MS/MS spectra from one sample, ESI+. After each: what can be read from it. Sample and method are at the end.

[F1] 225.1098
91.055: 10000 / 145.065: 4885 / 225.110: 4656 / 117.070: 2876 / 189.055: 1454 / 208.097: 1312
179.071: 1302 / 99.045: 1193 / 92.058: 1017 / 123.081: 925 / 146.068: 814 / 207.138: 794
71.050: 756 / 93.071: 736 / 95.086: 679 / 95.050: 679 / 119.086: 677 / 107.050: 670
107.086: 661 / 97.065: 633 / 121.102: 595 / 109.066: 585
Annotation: Ion C10H18NaO4+, likely [M+Na]+ of C10H18O4; structure open. Estimated probability 0.74. RT 488 s.
Peaks:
- 71.050: C4H7O+ loss of C6H11NaO3
- 91.055: C7H7+ loss of C3H11NaO4
- 93.071: C7H9+ loss of C3H9NaO4
- 95.050: C6H7O+ loss of C4H11NaO3
- 95.086: C7H11+ loss of C3H7NaO4
- 97.065: C6H9O+ loss of C4H9NaO3
- 99.045: C5H7O2+ loss of C5H11NaO2
- 107.050: C7H7O+ loss of C3H11NaO3
- 107.086: C8H11+ loss of C2H7NaO4
- 109.066: C7H9O+ loss of C3H9NaO3
- 117.070: C9H9+ loss of CH9NaO4
- 119.086: C9H11+ loss of CH7NaO4
- 121.102: C9H13+ loss of CH5NaO4
- 123.081: C8H11O+ loss of C2H7NaO3
- 225.110: precursor

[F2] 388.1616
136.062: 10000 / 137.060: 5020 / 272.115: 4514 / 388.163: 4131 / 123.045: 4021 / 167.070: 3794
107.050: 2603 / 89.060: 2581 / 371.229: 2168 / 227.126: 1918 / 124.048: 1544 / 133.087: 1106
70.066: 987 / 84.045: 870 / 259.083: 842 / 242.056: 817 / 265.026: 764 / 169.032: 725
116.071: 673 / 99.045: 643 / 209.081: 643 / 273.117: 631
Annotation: Low-mass fragments fit 136.062 C5H6N5+, 133.087 C6H13O3+, 123.045 C7H7O2+, 116.071 C5H10NO2+, 107.050 C7H7O+, 99.045 C5H7O2+, 89.060 C4H9O2+, 84.045 C4H6NO+. RT 489 s.

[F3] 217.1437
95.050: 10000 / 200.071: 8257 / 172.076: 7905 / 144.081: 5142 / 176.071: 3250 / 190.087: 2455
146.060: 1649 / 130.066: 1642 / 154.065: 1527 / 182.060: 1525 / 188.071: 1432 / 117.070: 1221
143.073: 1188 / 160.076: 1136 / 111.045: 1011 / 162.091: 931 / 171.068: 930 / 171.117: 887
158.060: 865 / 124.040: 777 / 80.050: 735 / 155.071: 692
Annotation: Best ion formula, uncertain: C11H21O4+. Some main peaks are unassigned, so the spectrum may be mixed. RT 489 s.

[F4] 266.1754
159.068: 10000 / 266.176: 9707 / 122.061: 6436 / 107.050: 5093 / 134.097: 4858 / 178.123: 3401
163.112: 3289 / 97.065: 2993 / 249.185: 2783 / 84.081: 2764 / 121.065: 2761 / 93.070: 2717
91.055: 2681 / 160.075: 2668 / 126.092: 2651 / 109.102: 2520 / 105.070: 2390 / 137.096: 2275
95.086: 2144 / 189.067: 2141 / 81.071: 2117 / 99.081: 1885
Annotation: Best ion formula, uncertain: C15H24NO3+. Estimated probability 0.86. RT 490 s.
Peaks:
- 81.071: C6H9+ loss of C9H15NO3
- 91.055: C7H7+ loss of C8H17NO3
- 93.070: C7H9+ loss of C8H15NO3
- 95.086: C7H11+ loss of C8H13NO3
- 97.065: C6H9O+ loss of C9H15NO2
- 99.081: C6H11O+ loss of C9H13NO2
- 105.070: C8H9+ loss of C7H15NO3
- 107.050: C7H7O+ loss of C8H17NO2
- 109.102: C8H13+ loss of C7H11NO3
- 121.065: C8H9O+ loss of C7H15NO2
- 137.096: C9H13O+ loss of C6H11NO2
- 163.112: C11H15O+ loss of C4H9NO2
- 178.123: C11H16NO+ loss of C4H8O2
- 266.176: precursor

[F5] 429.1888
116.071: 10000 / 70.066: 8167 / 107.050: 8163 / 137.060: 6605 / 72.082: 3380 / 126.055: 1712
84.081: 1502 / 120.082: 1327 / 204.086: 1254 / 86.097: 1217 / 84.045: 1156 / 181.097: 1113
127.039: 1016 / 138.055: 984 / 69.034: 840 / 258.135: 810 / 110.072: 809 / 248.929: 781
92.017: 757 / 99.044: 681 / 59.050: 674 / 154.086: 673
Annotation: Low-mass fragments fit 127.039 C6H7O3+, 126.055 C6H8NO2+, 120.082 C8H10N+, 116.071 C5H10NO2+, 110.072 C5H8N3+, 107.050 C7H7O+, 99.044 C5H7O2+, 86.097 C5H12N+, 84.081 C5H10N+, 84.045 C4H6NO+, 72.082 C4H10N+, 69.034 C4H5O+, 59.050 C3H7O+. RT 491 s.

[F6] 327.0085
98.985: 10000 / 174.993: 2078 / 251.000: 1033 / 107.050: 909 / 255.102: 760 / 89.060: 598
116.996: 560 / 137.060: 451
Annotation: Best ion formula, uncertain: C9H19Cl3O4P+. RT 491 s.

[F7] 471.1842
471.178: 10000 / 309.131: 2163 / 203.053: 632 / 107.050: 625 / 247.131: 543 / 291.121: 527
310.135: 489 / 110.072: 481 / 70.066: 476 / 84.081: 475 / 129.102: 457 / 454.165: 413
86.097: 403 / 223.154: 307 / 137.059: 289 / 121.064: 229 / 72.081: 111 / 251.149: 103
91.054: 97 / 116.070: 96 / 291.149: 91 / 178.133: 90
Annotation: Mass differences fit C6H10O5 to 309.131, C6H12O6 to 291.121. Low-mass fragments fit 110.072 C5H8N3+, 107.050 C7H7O+, 86.097 C5H12N+, 84.081 C5H10N+, 72.081 C4H10N+. RT 492 s.

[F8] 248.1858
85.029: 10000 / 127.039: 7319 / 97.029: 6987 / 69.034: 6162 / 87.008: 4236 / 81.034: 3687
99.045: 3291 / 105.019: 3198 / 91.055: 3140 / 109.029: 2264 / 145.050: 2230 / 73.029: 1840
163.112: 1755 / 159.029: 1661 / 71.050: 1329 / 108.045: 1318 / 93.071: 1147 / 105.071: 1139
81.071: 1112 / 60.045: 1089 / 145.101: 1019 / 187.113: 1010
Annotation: Low-mass fragments fit 105.019 C3H5O4+, 73.029 C3H5O2+. RT 492 s.

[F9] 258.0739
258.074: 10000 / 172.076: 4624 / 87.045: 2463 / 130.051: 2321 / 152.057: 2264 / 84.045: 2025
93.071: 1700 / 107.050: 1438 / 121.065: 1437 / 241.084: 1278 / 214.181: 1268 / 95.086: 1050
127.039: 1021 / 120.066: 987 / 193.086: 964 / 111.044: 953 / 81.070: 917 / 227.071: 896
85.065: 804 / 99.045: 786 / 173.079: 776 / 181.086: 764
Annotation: Low-mass fragments fit 172.076 C11H10NO+, 130.051 C5H8NO3+, 127.039 C6H7O3+, 121.065 C8H9O+, 120.066 C4H10NO3+, 111.044 C6H7O2+, 107.050 C7H7O+, 99.045 C5H7O2+, 95.086 C7H11+, 93.071 C7H9+, 87.045 C4H7O2+, 85.065 C5H9O+, 84.045 C4H6NO+, 81.070 C6H9+. RT 492 s.

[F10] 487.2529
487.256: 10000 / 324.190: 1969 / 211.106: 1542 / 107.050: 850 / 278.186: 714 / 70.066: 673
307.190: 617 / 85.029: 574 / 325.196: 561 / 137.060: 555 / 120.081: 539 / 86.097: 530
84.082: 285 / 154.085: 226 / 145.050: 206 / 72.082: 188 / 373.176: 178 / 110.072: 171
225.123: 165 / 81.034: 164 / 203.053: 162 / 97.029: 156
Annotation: Ion C23H36N4NaO6+, likely [M+Na]+ of C23H36N4O6; structure open. Estimated probability 0.85. RT 492 s.
Peaks:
- 70.066: C4H8N+
- 72.082: C4H10N+
- 81.034: C5H5O+
- 84.082: C5H10N+
- 85.029: C4H5O2+
- 86.097: C5H12N+
- 97.029: C5H5O2+
- 107.050: C7H7O+
- 110.072: C5H8N3+
- 120.081: C8H10N+
- 137.060: C8H9O2+
- 145.050: C6H9O4+
- 154.085: C6H13NNaO2+
- 203.053: C6H12NaO6+
- 278.186: C13H25N3NaO2+
- 324.190: C14H27N3NaO4+ loss of C9H9NO2
- 373.176: C18H26N2NaO5+ loss of C5H10N2O
- 487.256: precursor

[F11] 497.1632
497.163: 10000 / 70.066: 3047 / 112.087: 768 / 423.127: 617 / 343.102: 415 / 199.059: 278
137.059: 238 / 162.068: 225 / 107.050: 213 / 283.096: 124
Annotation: Low-mass fragments fit 112.087 C5H10N3+, 107.050 C7H7O+. RT 493 s.

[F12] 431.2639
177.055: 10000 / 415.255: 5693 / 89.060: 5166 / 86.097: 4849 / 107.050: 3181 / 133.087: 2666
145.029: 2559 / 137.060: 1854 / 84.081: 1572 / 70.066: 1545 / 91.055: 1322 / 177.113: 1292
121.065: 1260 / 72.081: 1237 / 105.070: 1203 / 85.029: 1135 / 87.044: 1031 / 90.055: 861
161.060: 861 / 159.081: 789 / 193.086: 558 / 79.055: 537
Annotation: Low-mass fragments fit 133.087 C6H13O3+, 121.065 C8H9O+, 107.050 C7H7O+, 105.070 C8H9+, 91.055 C7H7+, 90.055 C3H8NO2+, 89.060 C4H9O2+, 87.044 C4H7O2+, 86.097 C5H12N+, 85.029 C4H5O2+, 84.081 C5H10N+, 79.055 C6H7+, 72.081 C4H10N+, 70.066 C4H8N+. RT 493 s.

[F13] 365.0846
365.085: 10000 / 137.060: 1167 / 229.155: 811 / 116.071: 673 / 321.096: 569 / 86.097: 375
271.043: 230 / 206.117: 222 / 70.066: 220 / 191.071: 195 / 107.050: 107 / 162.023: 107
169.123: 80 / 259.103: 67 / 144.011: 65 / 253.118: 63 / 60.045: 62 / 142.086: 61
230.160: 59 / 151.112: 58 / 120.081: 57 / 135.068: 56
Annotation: Mass differences fit CO2 to 321.096. Low-mass fragments fit 116.071 C5H10NO2+, 107.050 C7H7O+, 86.097 C5H12N+, 70.066 C4H8N+. RT 495 s.

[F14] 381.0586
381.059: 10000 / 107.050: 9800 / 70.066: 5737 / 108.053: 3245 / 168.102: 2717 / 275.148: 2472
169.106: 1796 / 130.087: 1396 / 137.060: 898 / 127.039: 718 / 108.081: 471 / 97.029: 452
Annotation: Low-mass fragments fit 130.087 C6H12NO2+, 127.039 C6H7O3+, 107.050 C7H7O+, 70.066 C4H8N+. RT 495 s.

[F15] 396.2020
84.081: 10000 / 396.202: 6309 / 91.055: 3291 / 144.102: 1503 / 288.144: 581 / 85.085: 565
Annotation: Best ion formula, uncertain: C20H30NO7+. Estimated probability 0.72. RT 495 s.
Peaks:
- 84.081: C5H10N+
- 91.055: C7H7+
- 144.102: C7H14NO2+
- 396.202: precursor

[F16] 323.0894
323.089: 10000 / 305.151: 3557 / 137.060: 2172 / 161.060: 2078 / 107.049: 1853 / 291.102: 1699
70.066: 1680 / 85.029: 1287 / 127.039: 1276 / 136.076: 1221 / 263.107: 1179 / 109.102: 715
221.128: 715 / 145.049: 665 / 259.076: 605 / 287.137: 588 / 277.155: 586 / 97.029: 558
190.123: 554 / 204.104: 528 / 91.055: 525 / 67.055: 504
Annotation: Low-mass fragments fit 127.039 C6H7O3+, 109.102 C8H13+, 107.049 C7H7O+, 97.029 C5H5O2+, 91.055 C7H7+, 85.029 C4H5O2+, 70.066 C4H8N+, 67.055 C5H7+. RT 496 s.

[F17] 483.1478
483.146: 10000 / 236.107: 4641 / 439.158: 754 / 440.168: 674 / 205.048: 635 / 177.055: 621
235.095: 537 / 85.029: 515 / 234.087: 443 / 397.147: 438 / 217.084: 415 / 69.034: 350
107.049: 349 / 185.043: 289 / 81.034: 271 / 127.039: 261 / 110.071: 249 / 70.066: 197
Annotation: Ion C20H28NaO12+, likely [M+Na]+ of C20H28O12; structure open. RT 497 s.

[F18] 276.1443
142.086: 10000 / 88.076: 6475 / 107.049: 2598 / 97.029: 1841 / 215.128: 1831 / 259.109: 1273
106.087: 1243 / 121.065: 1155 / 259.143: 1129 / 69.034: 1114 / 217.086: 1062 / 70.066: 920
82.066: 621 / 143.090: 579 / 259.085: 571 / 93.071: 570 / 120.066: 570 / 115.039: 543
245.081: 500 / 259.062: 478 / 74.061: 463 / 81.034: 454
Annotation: Best ion formula, uncertain: C12H22NO6+. Estimated probability 0.77. RT 497 s.
Peaks:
- 69.034: C4H5O+
- 70.066: C4H8N+
- 74.061: C3H8NO+
- 81.034: C5H5O+ loss of C7H17NO5
- 82.066: C5H8N+ loss of C7H14O6
- 88.076: C4H10NO+ loss of C8H12O5
- 93.071: C7H9+ loss of C5H13NO6
- 97.029: C5H5O2+ loss of C7H17NO4
- 106.087: C4H12NO2+ loss of C8H10O4
- 107.049: C7H7O+ loss of C5H15NO5
- 115.039: C5H7O3+ loss of C7H15NO3
- 120.066: C4H10NO3+ loss of C8H12O3
- 121.065: C8H9O+ loss of C4H13NO5
- 142.086: C7H12NO2+ loss of C5H10O4
- 215.128: C11H19O4+ loss of CH3NO2

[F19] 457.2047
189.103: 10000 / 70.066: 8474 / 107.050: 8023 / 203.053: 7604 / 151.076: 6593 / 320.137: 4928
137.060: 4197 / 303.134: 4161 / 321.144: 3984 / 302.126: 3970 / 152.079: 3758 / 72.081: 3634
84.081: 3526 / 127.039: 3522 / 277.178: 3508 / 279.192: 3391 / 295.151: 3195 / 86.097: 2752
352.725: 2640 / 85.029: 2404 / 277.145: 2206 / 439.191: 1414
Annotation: Low-mass fragments fit 127.039 C6H7O3+, 107.050 C7H7O+, 86.097 C5H12N+, 85.029 C4H5O2+, 84.081 C5H10N+, 72.081 C4H10N+, 70.066 C4H8N+. RT 497 s.

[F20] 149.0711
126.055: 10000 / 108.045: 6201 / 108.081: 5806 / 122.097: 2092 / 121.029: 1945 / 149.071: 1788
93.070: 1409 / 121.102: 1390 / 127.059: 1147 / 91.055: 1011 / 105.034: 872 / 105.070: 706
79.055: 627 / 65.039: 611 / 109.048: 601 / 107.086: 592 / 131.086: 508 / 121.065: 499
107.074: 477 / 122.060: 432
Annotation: Best ion formula, uncertain: C8H9N2O+. RT 497 s.

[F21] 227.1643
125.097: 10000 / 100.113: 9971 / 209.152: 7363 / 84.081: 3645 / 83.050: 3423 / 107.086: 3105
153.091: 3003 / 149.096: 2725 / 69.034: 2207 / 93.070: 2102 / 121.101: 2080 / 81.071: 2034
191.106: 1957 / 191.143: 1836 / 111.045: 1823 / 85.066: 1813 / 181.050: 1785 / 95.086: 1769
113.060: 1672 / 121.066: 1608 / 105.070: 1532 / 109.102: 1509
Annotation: Mass differences fit 2 H2O to 191.143. Low-mass fragments fit 125.097 C8H13O+, 121.101 C9H13+, 113.060 C6H9O2+, 111.045 C6H7O2+, 109.102 C8H13+, 107.086 C8H11+, 95.086 C7H11+, 93.070 C7H9+, 85.066 C5H9O+, 83.050 C5H7O+, 81.071 C6H9+, 69.034 C4H5O+. RT 498 s.

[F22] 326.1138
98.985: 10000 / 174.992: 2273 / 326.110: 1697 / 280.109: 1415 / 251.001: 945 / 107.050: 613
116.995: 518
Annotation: Mass differences fit CH2O2 to 280.109. Low-mass fragments fit 107.050 C7H7O+. RT 499 s.

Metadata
Organism: Cyrtopodium glutiniferum
Acquired on: Q Exactive Plus
Preparation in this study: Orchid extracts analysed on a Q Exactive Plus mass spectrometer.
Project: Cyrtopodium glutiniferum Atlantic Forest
